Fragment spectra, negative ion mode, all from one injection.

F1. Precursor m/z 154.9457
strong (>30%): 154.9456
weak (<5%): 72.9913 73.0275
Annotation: Ion formula probably C7HCl2-. May be an in-source fragment. Retention time: 57 s. CE 30.

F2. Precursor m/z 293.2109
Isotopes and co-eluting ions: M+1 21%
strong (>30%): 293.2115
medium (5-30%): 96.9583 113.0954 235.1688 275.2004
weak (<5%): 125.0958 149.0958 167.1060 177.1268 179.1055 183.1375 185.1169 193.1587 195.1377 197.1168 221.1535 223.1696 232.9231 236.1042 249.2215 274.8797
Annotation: The ion is C18H29O3-. A better scan would help confirm this. Retention time: 45 s. CE 30.

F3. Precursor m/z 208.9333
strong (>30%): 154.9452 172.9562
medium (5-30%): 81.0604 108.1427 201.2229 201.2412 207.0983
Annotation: Ion formula probably C7H4Cl3O-. Retention time: 54 s. CE 30.
Peak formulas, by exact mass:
- 172.9562 = C7H3Cl2O-

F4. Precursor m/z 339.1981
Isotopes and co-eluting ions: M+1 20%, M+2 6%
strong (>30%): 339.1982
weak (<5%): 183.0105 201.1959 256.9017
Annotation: Ion formula probably C19H31O3S-. A better scan would help confirm this. Retention time: 63 s. CE 30.

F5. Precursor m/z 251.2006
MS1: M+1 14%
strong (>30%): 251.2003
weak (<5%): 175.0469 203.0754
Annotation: The ion is C16H27O2-. A better scan would help confirm this. Retention time: 74 s. CE 30.

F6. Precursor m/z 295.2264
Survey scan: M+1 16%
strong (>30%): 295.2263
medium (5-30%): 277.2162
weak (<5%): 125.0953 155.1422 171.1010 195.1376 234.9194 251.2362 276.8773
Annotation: Ion C18H31O3-, likely [M-H]- of C18H32O3; structure open. Class: Fatty Acyls. Retention time: 57 s. CE 30.
Peak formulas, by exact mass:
- 125.0953 = C8H13O-
- 155.1422 = C10H19O-
- 171.1010 = C9H15O3-
- 195.1376 = C12H19O2-
- 251.2362 = C17H31O-
- 277.2162 = C18H29O2-
- 295.2263 = C18H31O3- (precursor)

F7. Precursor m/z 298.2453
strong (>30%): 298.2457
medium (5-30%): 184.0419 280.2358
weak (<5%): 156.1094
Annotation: Ion formula probably C18H33O3-. What was isolated is the M+1 isotope of that ion. Retention time: 56 s. CE 30.

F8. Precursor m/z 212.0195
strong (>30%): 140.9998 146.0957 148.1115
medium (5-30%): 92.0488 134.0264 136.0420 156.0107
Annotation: Unknown. The spectrum may be mixed. Retention time: 62 s. CE 30.

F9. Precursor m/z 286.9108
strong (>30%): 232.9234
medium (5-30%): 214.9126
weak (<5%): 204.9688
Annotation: Likely metal adduct ion. Retention time: 59 s. CE 30.

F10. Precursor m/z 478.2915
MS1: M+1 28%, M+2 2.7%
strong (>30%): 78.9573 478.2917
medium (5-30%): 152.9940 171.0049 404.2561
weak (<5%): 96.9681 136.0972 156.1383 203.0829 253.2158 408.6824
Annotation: The ion is C23H45NO7P-. Retention time: 46 s. CE 30.
Peak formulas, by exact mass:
- 96.9681 = H2O4P-
- 152.9940 = C3H6O5P-
- 171.0049 = C3H8O6P-
- 203.0829 = C9H16O3P-
- 253.2158 = C16H29O2-
- 404.2561 = C20H39NO5P-
- 478.2917 = C23H45NO7P- (precursor)

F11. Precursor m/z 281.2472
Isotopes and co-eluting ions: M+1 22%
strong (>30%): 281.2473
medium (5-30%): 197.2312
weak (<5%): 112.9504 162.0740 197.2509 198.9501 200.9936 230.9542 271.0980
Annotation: Ion formula probably C18H33O2-. Retention time: 74 s. CE 30.

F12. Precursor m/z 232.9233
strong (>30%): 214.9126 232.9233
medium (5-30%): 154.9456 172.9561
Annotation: Likely inorganic or metal-containing ion. Retention time: 75 s. CE 30.

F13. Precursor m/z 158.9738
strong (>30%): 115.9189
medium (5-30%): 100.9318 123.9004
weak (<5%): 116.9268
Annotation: Likely inorganic or metal-containing ion. Retention time: 56 s. CE 30.

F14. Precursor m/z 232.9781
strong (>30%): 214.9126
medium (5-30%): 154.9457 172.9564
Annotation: Likely inorganic or metal-containing ion. The spectrum may be mixed. Retention time: 73 s. CE 30.

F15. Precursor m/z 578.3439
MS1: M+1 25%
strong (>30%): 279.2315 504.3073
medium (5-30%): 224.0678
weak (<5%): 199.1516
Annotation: Probably LPC 18:2, C26H50NO7P, as [M+CH3COO]-. Retention time: 71 s. CE 30.
Peak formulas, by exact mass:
- 224.0678 = C7H15NO5P-
- 279.2315 = C18H31O2-
- 504.3073 = C25H47NO7P-

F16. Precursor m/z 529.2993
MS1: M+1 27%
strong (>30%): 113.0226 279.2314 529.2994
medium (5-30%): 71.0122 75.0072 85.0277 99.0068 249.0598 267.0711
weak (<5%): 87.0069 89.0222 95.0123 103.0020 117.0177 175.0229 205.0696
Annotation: Tentatively CCCCCC=CCC=CCCCCCCCC(=O)OCC(O)COC1OC(C(=O)O)C(O)C(O)C1O or a related isomer (C27H46O10, [M-H]-). Retention time: 44 s. CE 30.
Ranked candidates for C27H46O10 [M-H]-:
- CCCCCC=CCC=CCCCCCCCC(=O)OCC(O)COC1OC(C(=O)O)C(O)C(O)C1O (0.37)
- not listed (0.63)
Peak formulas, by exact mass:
- 75.0072 = C2H3O3-
- 113.0226 = C5H5O3-
- 249.0598 = C9H13O8-
- 267.0711 = C9H15O9-
- 279.2314 = C18H31O2-
- 529.2994 = C27H45O10- (precursor)

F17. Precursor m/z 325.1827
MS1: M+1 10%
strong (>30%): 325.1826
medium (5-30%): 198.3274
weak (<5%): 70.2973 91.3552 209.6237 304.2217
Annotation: The ion is C18H29O3S-. A better scan would help confirm this. Retention time: 47 s. CE 30.

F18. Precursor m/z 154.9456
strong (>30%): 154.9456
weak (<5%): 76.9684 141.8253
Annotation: Ion formula probably C7HCl2-. May be an in-source fragment. Retention time: 67 s. CE 30.

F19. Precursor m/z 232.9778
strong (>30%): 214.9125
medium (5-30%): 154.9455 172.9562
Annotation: Likely inorganic or metal-containing ion. The spectrum may be mixed. Retention time: 49 s. CE 30.

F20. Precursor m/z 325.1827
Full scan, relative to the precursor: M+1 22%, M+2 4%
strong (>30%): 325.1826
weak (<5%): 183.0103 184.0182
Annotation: Tentatively 4-dodecan-4-ylbenzenesulfonic acid, CCCCCCCCC(CCC)c1ccc(S(=O)(=O)O)cc1 or a related isomer (C18H30O3S, [M-H]-). Retention time: 52 s. CE 30.
Ranked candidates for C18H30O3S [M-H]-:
- 4-dodecan-2-ylbenzenesulfonic acid, CCCCCCCCCCC(C)c1ccc(S(=O)(=O)O)cc1 (0.18)
- 4-dodecan-3-ylbenzenesulfonic acid, CCCCCCCCCC(CC)c1ccc(S(=O)(=O)O)cc1 (0.12)
- 4-dodecan-4-ylbenzenesulfonic acid, CCCCCCCCC(CCC)c1ccc(S(=O)(=O)O)cc1 (0.05)
- 4-dodecan-5-ylbenzenesulfonic acid, CCCCCCCC(CCCC)c1ccc(S(=O)(=O)O)cc1 (0.03)
- not listed (0.62)
Peak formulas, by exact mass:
- 183.0103 = C8H7O3S-
- 184.0182 = C8H8O3S-•
- 325.1826 = C18H29O3S- (precursor)

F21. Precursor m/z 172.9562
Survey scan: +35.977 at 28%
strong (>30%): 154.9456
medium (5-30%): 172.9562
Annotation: Ion formula probably C7H3Cl2O-. May be an in-source fragment. Retention time: 68 s. CE 30.

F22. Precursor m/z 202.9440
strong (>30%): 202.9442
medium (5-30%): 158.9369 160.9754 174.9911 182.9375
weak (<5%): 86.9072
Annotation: Likely inorganic or metal-containing ion. Retention time: 59 s. CE 30.

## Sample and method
Sample origin: Homo sapiens
Instrument: Thermo Q Exactive Plus Orbitrap
Study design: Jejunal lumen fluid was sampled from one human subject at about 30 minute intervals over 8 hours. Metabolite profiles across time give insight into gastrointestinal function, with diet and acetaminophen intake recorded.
Time: time point 14
Material: jejunum lumen supernatant
Method: CSH, negative mode
Run details: factor: Time point 14
Project: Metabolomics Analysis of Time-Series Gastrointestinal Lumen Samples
